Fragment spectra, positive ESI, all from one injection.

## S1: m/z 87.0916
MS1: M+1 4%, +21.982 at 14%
(55.9986 | 2)
(59.0603 | 4) C2H7N2+ (C2H4 lost)
(70.0651 | 5) C4H8N+ (NH3 lost)
(70.1017 | 2)
(87.0917 | 100) C4H11N2+ (precursor)
Assignment: C4H11N2+; most likely C4H10N2 as [M+H]+. No structure assigned. Elutes at 7.7 min. Collision energy 35.
Possible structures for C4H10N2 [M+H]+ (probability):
- 2-methylcyclopropane-1,1-diamine, CC1CC1(N)N 0.19
- 1,3-dimethylaziridin-2-amine, CC1C(N)N1C 0.09
- but-2-ene-1,2-diamine, CC=C(N)CN 0.06
- not listed 0.66

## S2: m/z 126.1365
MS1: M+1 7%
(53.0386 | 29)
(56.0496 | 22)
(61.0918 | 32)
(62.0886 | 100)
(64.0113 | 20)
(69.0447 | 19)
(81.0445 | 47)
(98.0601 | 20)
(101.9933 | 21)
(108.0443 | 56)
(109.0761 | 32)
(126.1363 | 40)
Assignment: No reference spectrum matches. No formula scored well. Elutes at 7.7 min. Collision energy 35.

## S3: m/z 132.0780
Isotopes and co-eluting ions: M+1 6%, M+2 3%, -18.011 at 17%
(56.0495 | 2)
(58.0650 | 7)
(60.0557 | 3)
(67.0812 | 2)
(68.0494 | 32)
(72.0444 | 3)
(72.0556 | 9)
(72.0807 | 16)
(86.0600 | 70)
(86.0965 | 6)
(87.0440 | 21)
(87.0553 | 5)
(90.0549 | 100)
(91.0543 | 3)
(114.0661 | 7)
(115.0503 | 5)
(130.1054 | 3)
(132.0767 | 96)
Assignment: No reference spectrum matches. No formula scored well. Small ions: 115.0503 C4H7N2O2+, 114.0661 C4H8N3O+, 90.0549 C3H8NO2+, 87.0553 C3H7N2O+, 87.0440 C4H7O2+, 86.0600 C4H8NO+, 72.0556 C2H6N3+, 68.0494 C4H6N+, 58.0650 C3H8N+. Elutes at 7.7 min. Collision energy 35.

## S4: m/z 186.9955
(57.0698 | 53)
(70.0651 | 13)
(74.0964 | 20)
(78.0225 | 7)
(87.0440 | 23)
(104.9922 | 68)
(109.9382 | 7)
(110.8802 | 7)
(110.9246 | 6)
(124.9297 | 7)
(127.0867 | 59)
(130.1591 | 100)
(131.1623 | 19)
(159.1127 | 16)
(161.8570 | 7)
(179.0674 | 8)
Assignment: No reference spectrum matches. No formula scored well. Elutes at 7.7 min. Collision energy 35.

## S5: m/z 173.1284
(56.0495 | 9) C3H6N+
(60.9696 | 6)
(70.0651 | 16) C4H8N+
(70.9736 | 5)
(72.9677 | 7)
(84.0685 | 7)
(84.0809 | 10) C5H10N+ (C3H7NO2 lost)
(86.0600 | 10) C4H8NO+ (C4H9NO lost)
(87.0440 | 58) C4H7O2+ (C4H10N2 lost)
(87.0918 | 8) C4H11N2+ (C4H6O2 lost)
(88.0757 | 16) C4H10NO+ (C4H7NO lost)
(94.9880 | 6)
(112.0757 | 32) C6H10NO+ (C2H7NO lost)
(113.0713 | 6) C5H9N2O+ (C3H8O lost)
(113.1073 | 34) C6H13N2+ (C2H4O2 lost)
(127.0866 | 7) C6H11N2O+ (C2H6O lost)
(130.0863 | 51) C6H12NO2+ (C2H5N lost)
(131.1179 | 57) C6H15N2O+ (C2H2O lost)
(133.1166 | 7)
(152.1862 | 6)
(173.1286 | 100) C8H17N2O2+ (precursor)
Assignment: [M+H]+ of C8H16N2O2; a weak lead is 1-[4-(2-hydroxyethyl)piperazin-1-yl]ethanone, CC(=O)N1CCN(CCO)CC1 or something close to it. Elutes at 7.7 min. Collision energy 35.
Possible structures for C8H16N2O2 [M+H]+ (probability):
- 1-[4-(2-hydroxyethyl)piperazin-1-yl]ethanone, CC(=O)N1CCN(CCO)CC1 0.40
- 2-piperazin-1-ylethyl acetate, CC(=O)OCCN1CCNCC1 0.11
- not listed 0.49

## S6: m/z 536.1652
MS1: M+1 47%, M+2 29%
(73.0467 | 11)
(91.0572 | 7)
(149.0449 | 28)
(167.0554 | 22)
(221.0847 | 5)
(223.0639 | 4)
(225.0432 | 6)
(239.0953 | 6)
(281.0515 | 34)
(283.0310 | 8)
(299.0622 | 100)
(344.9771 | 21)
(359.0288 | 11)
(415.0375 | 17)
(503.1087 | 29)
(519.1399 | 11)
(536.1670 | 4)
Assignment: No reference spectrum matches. No formula scored well. Neutral losses: NH3 to 519.1399. Small ions: 149.0449 C5H9O5+. Elutes at 7.7 min. Collision energy 35.

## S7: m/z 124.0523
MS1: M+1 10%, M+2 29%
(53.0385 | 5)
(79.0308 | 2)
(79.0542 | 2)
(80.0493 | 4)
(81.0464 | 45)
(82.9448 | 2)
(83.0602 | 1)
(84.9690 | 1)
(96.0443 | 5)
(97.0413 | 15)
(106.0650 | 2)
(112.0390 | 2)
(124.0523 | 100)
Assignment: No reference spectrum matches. No formula scored well. Neutral losses: HCN to 97.0413, HNCO to 81.0464. Small ions: 96.0443 C5H6NO+, 80.0493 C5H6N+, 53.0385 C4H5+. Elutes at 7.7 min. Collision energy 35.

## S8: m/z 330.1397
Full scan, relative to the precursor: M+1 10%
(61.0283 | 45) C2H5O2+
(68.9568 | 14)
(69.0336 | 16) C4H5O+
(73.0282 | 54) C3H5O2+
(85.0283 | 92) C4H5O2+
(85.9596 | 14)
(91.0388 | 60) C3H7O3+
(97.0283 | 100) C5H5O2+
(98.9840 | 41)
(115.0388 | 49) C5H7O3+
(127.0389 | 54) C6H7O3+
(130.1196 | 14)
(133.0495 | 34) C5H9O4+
(145.0497 | 49) C6H9O4+
(163.0600 | 69) C6H11O5+
(241.0715 | 29) C11H13O6+ (H11NO4 lost)
(244.9321 | 14)
(259.0819 | 17) C11H15O7+ (H9NO3 lost)
(275.1531 | 15)
(295.1031 | 15) C11H19O9+ (H2O + NH3 lost)
Assignment: [M+NH4]+ of C11H20O10; a weak lead is Glcp-(1<->1)-Xylp, OCC1OC(OC2OCC(O)C(O)C2O)C(O)C(O)C1O or something close to it. Elutes at 7.7 min. Collision energy 35.
Possible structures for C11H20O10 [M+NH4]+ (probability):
- Vicianose, OC1COC(OCC2OC(O)C(O)C(O)C2O)C(O)C1O 0.14
- Glcp-(1<->1)-Xylp, OCC1OC(OC2OCC(O)C(O)C2O)C(O)C(O)C1O 0.07
- Galactose-beta-1,4-xylose, OCC1OC(OC2COC(O)C(O)C2O)C(O)C(O)C1O 0.07
- sambubiose, OCC1OC(O)C(OC2OCC(O)C(O)C2O)C(O)C1O 0.04
- beta-Gal-(1->3)-Ara, OCC1OC(OC2C(O)COC(O)C2O)C(O)C(O)C1O 0.04
- not listed 0.64

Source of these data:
Organism: Homo sapiens
Acquired on: Thermo Orbitrap Fusion Lumos Tribrid
Material: pre-infusion CD19 CAR-T cells
Clinical group: leukemia
Method: HILIC positive mode
Run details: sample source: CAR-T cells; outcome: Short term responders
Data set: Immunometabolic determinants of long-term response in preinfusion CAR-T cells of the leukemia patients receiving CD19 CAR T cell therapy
